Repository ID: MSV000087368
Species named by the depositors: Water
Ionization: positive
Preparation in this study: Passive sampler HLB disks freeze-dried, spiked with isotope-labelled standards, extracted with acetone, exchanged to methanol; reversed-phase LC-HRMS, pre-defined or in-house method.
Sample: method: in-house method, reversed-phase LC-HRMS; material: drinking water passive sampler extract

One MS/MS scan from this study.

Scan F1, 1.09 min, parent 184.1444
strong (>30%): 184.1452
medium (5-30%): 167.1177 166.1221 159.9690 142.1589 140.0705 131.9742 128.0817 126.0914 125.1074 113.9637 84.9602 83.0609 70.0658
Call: Likely formula C9H17N3O ([M+H]+, ion C9H18N3O+).
Annotated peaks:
- 184.1452: C9H18N3O+ precursor
- 167.1177: C9H15N2O+ (NH3 lost)
- 128.0817: C5H10N3O+ (C4H8 lost)
- 126.0914: C7H12NO+ (C2H6N2 lost)
- 125.1074: C7H13N2+ (C2H5NO lost)
- 83.0609: C4H7N2+
- 70.0658: C4H8N+
